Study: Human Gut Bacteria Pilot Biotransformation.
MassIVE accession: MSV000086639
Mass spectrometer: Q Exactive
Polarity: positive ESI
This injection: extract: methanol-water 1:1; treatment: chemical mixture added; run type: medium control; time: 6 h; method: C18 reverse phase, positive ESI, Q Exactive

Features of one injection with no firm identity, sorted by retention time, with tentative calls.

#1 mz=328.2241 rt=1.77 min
70.0661 = 150 = C4H8N+; 72.0817 = 376 = C4H10N+; 86.0973 = 692 = C5H12N+; 116.0712 = 999 = C5H10NO2+; 185.1655 = 664 = C10H21N2O+; 213.1604 = 199 = C11H21N2O2+
Call: Tentatively Leu-Val-Pro, CC(C)CC(N)C(=O)NC(C(=O)N1CCCC1C(=O)O)C(C)C or a related isomer (C16H29N3O4, [M+H]+). Class: Carboxylic acids and derivatives.
Ranked candidates for C16H29N3O4 [M+H]+: Ile-Val-Pro, CCC(C)C(N)C(=O)NC(C(=O)N1CCCC1C(=O)O)C(C)C (0.10) | Val-Ile-Pro, CCC(C)C(NC(=O)C(N)C(C)C)C(=O)N1CCCC1C(=O)O (0.08) | Leu-Val-Pro, CC(C)CC(N)C(=O)NC(C(=O)N1CCCC1C(=O)O)C(C)C (0.06) | Val-Leu-Pro, CC(C)CC(NC(=O)C(N)C(C)C)C(=O)N1CCCC1C(=O)O (0.04) | not listed (0.72)

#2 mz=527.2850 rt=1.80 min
70.0661 = 999 = C4H8N+; 84.0817 = 52 = C5H10N+; 86.0609 = 210 = C4H8NO+; 86.0973 = 119 = C5H12N+; 110.0722 = 31; 127.0872 = 800 = C6H11N2O+; 129.1030 = 81 = C6H13N2O+; 143.0820 = 109 = C6H11N2O2+; 143.1184 = 92 = C7H15N2O+; 155.0821 = 353 = C7H11N2O2+; 171.0770 = 235 = C7H11N2O3+; 187.1084 = 868 = C8H15N2O3+; 244.1301 = 116 = C10H18N3O4+; 268.1299 = 48 = C12H18N3O4+; 325.1510 = 37; 357.1780 = 442 = C15H25N4O6+; 396.1901 = 32; 527.2842 = 31 = precursor
Call: C23H39N6O8+; most likely C23H38N6O8 as [M+H]+. No structure assigned.

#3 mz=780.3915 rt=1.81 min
70.0661 = 999 = C4H8N+; 84.0818 = 37; 86.0609 = 123 = C4H8NO+; 127.0872 = 995 = C6H11N2O+; 139.0871 = 39; 143.0819 = 48 = C6H11N2O2+; 155.0821 = 369 = C7H11N2O2+; 169.1341 = 254 = C9H17N2O+; 171.0770 = 169 = C7H11N2O3+; 181.1336 = 59 = C10H17N2O+; 197.1292 = 41 = C10H17N2O2+; 203.1030 = 91 = C8H15N2O4+; 242.1141 = 39; 250.1194 = 49 = C12H16N3O3+; 254.1516 = 36; 260.1256 = 61; 268.1296 = 118 = C12H18N3O4+; 339.2039 = 50
Call: Best ion formula, uncertain: C34H54N9O12+. Class: Polypeptides.

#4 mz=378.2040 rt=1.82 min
70.0661 = 764 = C4H8N+; 72.0817 = 232 = C4H10N+; 86.0972 = 34; 104.0536 = 33; 116.0713 = 999 = C5H10NO2+; 136.0762 = 839 = C8H10NO+; 153.1028 = 38; 169.1341 = 431 = C9H17N2O+; 173.0927 = 38; 190.1237 = 32; 197.1292 = 174 = C10H17N2O2+; 235.1449 = 615 = C13H19N2O2+; 263.1398 = 142 = C14H19N2O3+
Call: Tentatively Tyr-Val-Pro, CC(C)C(NC(=O)C(N)Cc1ccc(O)cc1)C(=O)N1CCCC1C(=O)O or a related isomer (C19H27N3O5, [M+H]+). Class: Carboxylic acids and derivatives.
Ranked candidates for C19H27N3O5 [M+H]+: Val-Tyr-Pro, CC(C)C(N)C(=O)NC(Cc1ccc(O)cc1)C(=O)N1CCCC1C(=O)O (0.27) | Tyr-Val-Pro, CC(C)C(NC(=O)C(N)Cc1ccc(O)cc1)C(=O)N1CCCC1C(=O)O (0.20) | not listed (0.53)

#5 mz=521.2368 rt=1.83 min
68.0503 = 38; 70.0661 = 55 = C4H8N+; 84.0452 = 68 = C4H6NO+; 86.0609 = 536 = C4H8NO+; 101.0717 = 71 = C4H9N2O+; 120.0814 = 185 = C8H10N+; 130.0504 = 319 = C5H8NO3+; 143.0820 = 237 = C6H11N2O2+; 147.0769 = 642 = C5H11N2O3+; 170.0453 = 76 = C7H8NO4+; 171.0769 = 260 = C7H11N2O3+; 177.1028 = 152 = C10H13N2O+; 187.0719 = 164 = C7H11N2O4+; 204.0985 = 322 = C7H14N3O4+; 300.1196 = 51 = C12H18N3O6+; 317.1465 = 999 = C12H21N4O6+
Call: C23H33N6O8+; most likely C23H32N6O8 as [M+H]+. No structure assigned.
Ranked candidates for C23H32N6O8 [M+H]+: NCC(=O)NC(Cc1ccccc1)C(=O)N1CC(O)CC1C(=O)NCC(=O)NC(CCC(N)=O)C(=O)O (in silico) (0.21) | not listed (0.79)

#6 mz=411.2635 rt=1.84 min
70.0661 = 472 = C4H8N+; 72.0817 = 181 = C4H10N+; 86.0973 = 79 = C5H12N+; 116.0713 = 166 = C5H10NO2+; 171.1498 = 73 = C9H19N2O+; 213.1241 = 999 = C10H17N2O3+
Call: [M+H]+ of C20H34N4O5; probably CC(C)C(N)C(=O)NC(C(=O)N1CCCC1C(=O)N1CCCC1C(=O)O)C(C)C or a near isomer.
Ranked candidates for C20H34N4O5 [M+H]+: CC(C)C(N)C(=O)NC(C(=O)N1CCCC1C(=O)N1CCCC1C(=O)O)C(C)C (0.75) | not listed (0.25)

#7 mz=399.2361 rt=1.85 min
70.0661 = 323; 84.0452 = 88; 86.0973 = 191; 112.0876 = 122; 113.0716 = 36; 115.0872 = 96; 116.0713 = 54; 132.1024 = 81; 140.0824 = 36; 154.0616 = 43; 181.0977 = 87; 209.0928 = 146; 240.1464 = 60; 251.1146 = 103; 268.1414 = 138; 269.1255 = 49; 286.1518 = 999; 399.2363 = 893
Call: Probably not a sample metabolite as such: magnesium adduct ion, MgC18H35N2O6+.

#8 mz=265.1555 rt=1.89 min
55.0552 = 57 = C4H7+; 72.0817 = 999 = C4H10N+; 120.0813 = 109 = C8H10N+; 166.0868 = 151 = C9H12NO2+ (loss of C5H9NO); 265.1555 = 34 = precursor
Call: [M+H]+ of C14H20N2O3; probably Valylphenylalanine, CC(C)C(N)C(=O)NC(Cc1ccccc1)C(=O)O or a near isomer. Class: Carboxylic acids and derivatives.
Ranked candidates for C14H20N2O3 [M+H]+: Valylphenylalanine, CC(C)C(N)C(=O)NC(Cc1ccccc1)C(=O)O (0.77) | not listed (0.23)

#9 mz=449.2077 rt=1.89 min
56.0505 = 257 = C3H6N+; 61.0116 = 51 = C2H5S+; 70.0660 = 218 = C4H8N+; 72.0817 = 32; 74.0609 = 88 = C3H8NO+; 86.0972 = 96 = C5H12N+; 104.0536 = 999 = C4H10NS+; 112.0763 = 31; 116.0712 = 506 = C5H10NO2+; 130.0868 = 134 = C6H12NO2+; 141.0663 = 108 = C6H9N2O2+; 157.0977 = 90 = C7H13N2O2+; 175.1083 = 150 = C7H15N2O3+; 185.0927 = 489 = C8H13N2O3+; 203.1033 = 203 = C8H15N2O4+; 247.1118 = 283 = C10H19N2O3S+; 316.1335 = 168 = C13H22N3O4S+
Call: Tentatively CSCCC(NC(=O)C(NC(=O)C(N)C(C)O)C(C)O)C(=O)N1CCCC1C(=O)O or a related isomer (C18H32N4O7S, [M+H]+). Class: Carboxylic acids and derivatives.
Ranked candidates for C18H32N4O7S [M+H]+: CSCCC(NC(=O)C(NC(=O)C(N)C(C)O)C(C)O)C(=O)N1CCCC1C(=O)O (0.56) | not listed (0.44)

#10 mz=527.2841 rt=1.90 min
70.0661 = 941 = C4H8N+; 86.0609 = 230 = C4H8NO+; 86.0973 = 110 = C5H12N+; 127.0872 = 864 = C6H11N2O+; 143.0820 = 125 = C6H11N2O2+; 143.1185 = 85 = C7H15N2O+; 155.0820 = 359 = C7H11N2O2+; 171.0770 = 262 = C7H11N2O3+; 187.1084 = 999 = C8H15N2O3+; 195.1498 = 31; 244.1300 = 144 = C10H18N3O4+; 268.1300 = 60 = C12H18N3O4+; 325.1520 = 36; 357.1779 = 547 = C15H25N4O6+; 373.2090 = 36; 396.1889 = 35; 438.2367 = 39
Call: C23H39N6O8+; most likely C23H38N6O8 as [M+H]+. No structure assigned.

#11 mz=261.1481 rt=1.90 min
84.0453 = 353 = C4H6NO+; 86.0973 = 999 = C5H12N+; 130.0504 = 147 = C5H8NO3+; 132.1024 = 634 = C6H14NO2+; 142.0504 = 33; 167.0821 = 83 = C8H11N2O2+ (loss of C3H10O3); 195.0771 = 42 = C9H11N2O3+ (loss of C2H10O2); 198.1132 = 157 = C10H16NO3+ (loss of CH5NO2); 244.1188 = 130 = C11H18NO5+ (loss of NH3)
Call: Tentatively gamma-Glutamylleucine, CC(C)CC(NC(=O)CCC(N)C(=O)O)C(=O)O or a related isomer (C11H20N2O5, [M+H]+).
Ranked candidates for C11H20N2O5 [M+H]+: gamma-Glutamylleucine, CC(C)CC(NC(=O)CCC(N)C(=O)O)C(=O)O (0.39) | gamma-Glu-Ile, CCC(C)C(NC(=O)CCC(N)C(=O)O)C(=O)O (0.11) | 2-[[(4S)-4-amino-4-carboxybutanoyl]amino]hexanoic acid, CCCCC(NC(=O)CCC(N)C(=O)O)C(=O)O (0.03) | not listed (0.47)

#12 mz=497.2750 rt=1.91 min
70.0661 = 708 = C4H8N+; 86.0973 = 119 = C5H12N+; 127.0872 = 319 = C6H11N2O+; 133.0613 = 99 = C4H9N2O3+; 155.0820 = 298 = C7H11N2O2+; 173.0928 = 36; 213.0877 = 119 = C9H13N2O4+; 230.1143 = 999 = C9H16N3O4+
Call: Tentatively CCC(C)C(NC(=O)C1CCCN1C(=O)CN)C(=O)N1CCCC1C(=O)NC(CC(N)=O)C(=O)O or a related isomer (C22H36N6O7, [M+H]+). Class: Polypeptides.
Ranked candidates for C22H36N6O7 [M+H]+: CCC(C)C(NC(=O)C1CCCN1C(=O)CN)C(=O)N1CCCC1C(=O)NC(CC(N)=O)C(=O)O (0.20) | CC(C)CC(NC(=O)C1CCCN1C(=O)CN)C(=O)N1CCCC1C(=O)NC(CC(N)=O)C(=O)O (in silico) (0.06) | not listed (0.74)

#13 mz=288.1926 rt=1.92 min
69.0708 = 52 = C5H9+; 72.0817 = 82 = C4H10N+; 86.0973 = 999 = C5H12N+; 118.0869 = 66 = C5H12NO2+; 129.1028 = 92 = C6H13N2O+; 143.1184 = 39; 171.1134 = 111 = C8H15N2O2+; 175.1082 = 116 = C7H15N2O3+
Call: Tentatively Ile-Gly-Val, CCC(C)C(N)C(=O)NCC(=O)NC(C(=O)O)C(C)C or a related isomer (C13H25N3O4, [M+H]+). Class: Polypeptides.
Ranked candidates for C13H25N3O4 [M+H]+: Ile-Gly-Val, CCC(C)C(N)C(=O)NCC(=O)NC(C(=O)O)C(C)C (0.57) | Leu-Gly-Val, CC(C)CC(N)C(=O)NCC(=O)NC(C(=O)O)C(C)C (0.06) | not listed (0.37)

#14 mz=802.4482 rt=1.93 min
70.0661 = 481 = C4H8N+; 72.0816 = 31; 84.0817 = 636 = C5H10N+; 101.1080 = 39; 129.1029 = 126 = C6H13N2O+; 130.0504 = 65 = C5H8NO3+; 136.0761 = 50 = C8H10NO+; 147.0770 = 347 = C5H11N2O3+; 181.1340 = 71 = C10H17N2O+; 182.1296 = 41 = C9H16N3O+; 183.1497 = 75 = C10H19N2O+; 227.1033 = 87 = C10H15N2O4+; 233.1291 = 135 = C13H17N2O2+; 244.1300 = 999 = C10H18N3O4+; 261.1243 = 72 = C14H17N2O3+; 264.1719 = 32; 281.1982 = 74
Call: [M+H]+ of C38H59N9O10; probably CC(NC(=O)C(N)CCCCN)C(=O)NC(C(=O)N1CCCC1C(=O)NC(Cc1ccc(O)cc1)C(=O)N1CCCC1C(=O)NC(CCC(N)=O)C(=O)O)C(C)C or a near isomer. Class: Carboxylic acids and derivatives.
Ranked candidates for C38H59N9O10 [M+H]+: CC(NC(=O)C(N)CCCCN)C(=O)NC(C(=O)N1CCCC1C(=O)NC(Cc1ccc(O)cc1)C(=O)N1CCCC1C(=O)NC(CCC(N)=O)C(=O)O)C(C)C (0.71) | not listed (0.29)

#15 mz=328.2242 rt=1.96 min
70.0660 = 160 = C4H8N+; 72.0817 = 340 = C4H10N+; 86.0972 = 632 = C5H12N+; 116.0712 = 999 = C5H10NO2+; 185.1655 = 652 = C10H21N2O+; 213.1605 = 204 = C11H21N2O2+
Call: Tentatively Leu-Val-Pro, CC(C)CC(N)C(=O)NC(C(=O)N1CCCC1C(=O)O)C(C)C or a related isomer (C16H29N3O4, [M+H]+).
Ranked candidates for C16H29N3O4 [M+H]+: Ile-Val-Pro, CCC(C)C(N)C(=O)NC(C(=O)N1CCCC1C(=O)O)C(C)C (0.10) | Val-Ile-Pro, CCC(C)C(NC(=O)C(N)C(C)C)C(=O)N1CCCC1C(=O)O (0.08) | Leu-Val-Pro, CC(C)CC(N)C(=O)NC(C(=O)N1CCCC1C(=O)O)C(C)C (0.06) | Val-Leu-Pro, CC(C)CC(NC(=O)C(N)C(C)C)C(=O)N1CCCC1C(=O)O (0.04) | not listed (0.72)

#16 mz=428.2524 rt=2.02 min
70.0661 = 851 = C4H8N+; 72.0817 = 124 = C4H10N+; 84.0816 = 65 = C5H10N+; 86.0609 = 128 = C4H8NO+; 86.0973 = 460 = C5H12N+; 127.0871 = 32; 129.1028 = 64 = C6H13N2O+; 143.1186 = 68 = C7H15N2O+; 147.0769 = 83 = C5H11N2O3+; 155.0820 = 107 = C7H11N2O2+; 187.1084 = 999 = C8H15N2O3+; 244.1300 = 275 = C10H18N3O4+; 343.1862 = 58
Call: Best ion formula, uncertain: C19H34N5O6+. Another ion of the same compound would help confirm this.

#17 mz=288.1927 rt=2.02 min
69.0708 = 47 = C5H9+; 72.0817 = 197 = C4H10N+; 86.0973 = 999 = C5H12N+; 118.0869 = 64 = C5H12NO2+; 129.1028 = 501 = C6H13N2O+; 132.1025 = 54 = C6H14NO2+; 143.1185 = 79 = C7H15N2O+; 157.0978 = 90 = C7H13N2O2+; 171.1134 = 116 = C8H15N2O2+; 175.1083 = 110 = C7H15N2O3+
Call: Tentatively Ile-Gly-Val, CCC(C)C(N)C(=O)NCC(=O)NC(C(=O)O)C(C)C or a related isomer (C13H25N3O4, [M+H]+). Class: Polypeptides.
Ranked candidates for C13H25N3O4 [M+H]+: Ile-Gly-Val, CCC(C)C(N)C(=O)NCC(=O)NC(C(=O)O)C(C)C (0.57) | Leu-Gly-Val, CC(C)CC(N)C(=O)NCC(=O)NC(C(=O)O)C(C)C (0.06) | not listed (0.37)

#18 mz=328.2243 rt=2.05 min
70.0661 = 180 = C4H8N+; 72.0817 = 360 = C4H10N+; 86.0973 = 672 = C5H12N+; 116.0713 = 999 = C5H10NO2+; 185.1655 = 635 = C10H21N2O+; 213.1604 = 199 = C11H21N2O2+
Call: Tentatively Leu-Val-Pro, CC(C)CC(N)C(=O)NC(C(=O)N1CCCC1C(=O)O)C(C)C or a related isomer (C16H29N3O4, [M+H]+). Class: Carboxylic acids and derivatives.
Ranked candidates for C16H29N3O4 [M+H]+: Ile-Val-Pro, CCC(C)C(N)C(=O)NC(C(=O)N1CCCC1C(=O)O)C(C)C (0.10) | Val-Ile-Pro, CCC(C)C(NC(=O)C(N)C(C)C)C(=O)N1CCCC1C(=O)O (0.08) | Leu-Val-Pro, CC(C)CC(N)C(=O)NC(C(=O)N1CCCC1C(=O)O)C(C)C (0.06) | Val-Leu-Pro, CC(C)CC(NC(=O)C(N)C(C)C)C(=O)N1CCCC1C(=O)O (0.04) | not listed (0.72)

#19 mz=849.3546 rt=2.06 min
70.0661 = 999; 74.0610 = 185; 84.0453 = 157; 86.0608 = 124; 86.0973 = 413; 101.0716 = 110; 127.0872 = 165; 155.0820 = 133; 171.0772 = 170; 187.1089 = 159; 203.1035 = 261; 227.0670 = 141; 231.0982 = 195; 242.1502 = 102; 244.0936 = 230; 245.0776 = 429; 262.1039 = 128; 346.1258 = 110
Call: Fragments with one fitting formula: 171.0772 C7H11N2O3+, 155.0820 C7H11N2O2+, 127.0872 C6H11N2O+, 101.0716 C4H9N2O+, 86.0973 C5H12N+, 86.0608 C4H8NO+, 84.0453 C4H6NO+, 74.0610 C3H8NO+.

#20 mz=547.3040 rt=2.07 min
70.0661 = 946 = C4H8N+; 72.0817 = 194 = C4H10N+; 84.0817 = 169 = C5H10N+; 86.0973 = 192 = C5H12N+; 125.0715 = 101 = C6H9N2O+; 150.0919 = 388 = C9H12NO+; 180.1026 = 424 = C10H14NO2+; 183.1499 = 215 = C10H19N2O+; 198.1132 = 317 = C10H16NO3+; 211.1446 = 115 = C11H19N2O2+; 216.1238 = 999 = C10H18NO4+; 247.1453 = 343 = C14H19N2O2+; 277.1555 = 178 = C15H21N2O3+; 286.1768 = 163 = C19H26S+•; 295.1664 = 282 = C15H23N2O4+; 463.2570 = 221; 493.2672 = 110; 511.2769 = 140
Call: Best ion formula, uncertain: C26H47N2O8S+. The call may need more than this one scan.

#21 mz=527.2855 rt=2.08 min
70.0660 = 395 = C4H8N+; 86.0609 = 153 = C4H8NO+; 86.0973 = 73 = C5H12N+; 127.0872 = 106 = C6H11N2O+; 143.0820 = 96 = C6H11N2O2+; 143.1184 = 80 = C7H15N2O+; 155.0820 = 102 = C7H11N2O2+; 171.0770 = 173 = C7H11N2O3+; 187.1084 = 999 = C8H15N2O3+; 244.1300 = 137 = C10H18N3O4+; 357.1779 = 554 = C15H25N4O6+
Call: C23H39N6O8+; most likely C23H38N6O8 as [M+H]+. No structure assigned.

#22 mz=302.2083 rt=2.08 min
62.0194 = 36; 72.0817 = 159 = C4H10N+; 86.0973 = 999 = C5H12N+; 118.0869 = 95 = C5H12NO2+; 143.1184 = 115 = C7H15N2O+; 157.1341 = 645 = C8H17N2O+; 171.1133 = 45 = C8H15N2O2+; 185.1292 = 280 = C9H17N2O2+; 189.1240 = 91 = C8H17N2O3+; 223.9444 = 41
Call: Tentatively Ala-Ile-Val, CCC(C)C(NC(=O)C(C)N)C(=O)NC(C(=O)O)C(C)C or a related isomer (C14H27N3O4, [M+H]+).
Ranked candidates for C14H27N3O4 [M+H]+: Ala-Ile-Val, CCC(C)C(NC(=O)C(C)N)C(=O)NC(C(=O)O)C(C)C (0.58) | Ala-Leu-Val, CC(C)CC(NC(=O)C(C)N)C(=O)NC(C(=O)O)C(C)C (0.06) | not listed (0.36)

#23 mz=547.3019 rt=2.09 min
70.0661 = 713 = C4H8N+; 72.0817 = 162 = C4H10N+; 84.0817 = 188 = C5H10N+; 86.0973 = 186 = C5H12N+; 98.0608 = 94 = C5H8NO+; 150.0919 = 390 = C9H12NO+; 180.1025 = 432 = C10H14NO2+; 183.1501 = 216 = C10H19N2O+; 198.1132 = 318 = C10H16NO3+; 211.1447 = 119 = C11H19N2O2+; 216.1238 = 999 = C10H18NO4+; 247.1450 = 362 = C14H19N2O2+; 277.1557 = 167 = C15H21N2O3+; 286.1772 = 175 = C13H24N3O4+; 295.1664 = 296 = C15H23N2O4+; 463.2566 = 192; 493.2678 = 92 = C24H37N4O7+ (loss of 3 H2O); 511.2795 = 132 = C24H39N4O8+ (loss of 2 H2O)
Call: Best ion formula, uncertain: C24H43N4O10+.

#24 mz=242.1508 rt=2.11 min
69.0708 = 34; 84.0452 = 356 = C4H6NO+; 86.0973 = 847 = C5H12N+; 129.0664 = 290 = C5H9N2O2+; 141.0663 = 82 = C6H9N2O2+; 169.1341 = 35; 197.1292 = 999 = C10H17N2O2+ (loss of CH3NO); 225.1241 = 866 = C11H17N2O3+ (loss of NH3); 242.1509 = 31 = precursor
Call: Tentatively CC(C)CC1NC(=O)C(CCC(N)=O)NC1=O or a related isomer (C11H19N3O3, [M+H]+).
Ranked candidates for C11H19N3O3 [M+H]+: CC(C)CC1NC(=O)C(CCC(N)=O)NC1=O (0.64) | 3-(5-butan-2-yl-3,6-dioxopiperazin-2-yl)propanamide, CCC(C)C1NC(=O)C(CCC(N)=O)NC1=O (in silico) (0.03) | not listed (0.33)

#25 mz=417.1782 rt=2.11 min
70.0661 = 999 = C4H8N+; 72.0817 = 68 = C4H10N+; 86.0973 = 241 = C5H12N+; 125.0716 = 425 = C6H9N2O+; 129.1028 = 37; 130.0657 = 48 = C9H8N+; 144.0814 = 54 = C10H10N+; 159.0922 = 257 = C10H11N2+; 170.0607 = 41 = C11H8NO+; 199.1813 = 38; 256.1453 = 239 = C15H18N3O+; 284.1403 = 209 = C16H18N3O2+; 303.0985 = 183 = C15H15N2O5+; 320.1252 = 84 = C15H18N3O5+ (loss of C5H7NO); 417.1775 = 62 = precursor
Call: [M+H]+ of C20H24N4O6; probably O=C(O)CC(NC(=O)C(Cc1c[nH]c2ccccc12)NC(=O)C1CCCN1)C(=O)O or a near isomer. Class: Peptidomimetics.
Ranked candidates for C20H24N4O6 [M+H]+: O=C(O)CC(NC(=O)C(Cc1c[nH]c2ccccc12)NC(=O)C1CCCN1)C(=O)O (0.72) | not listed (0.28)
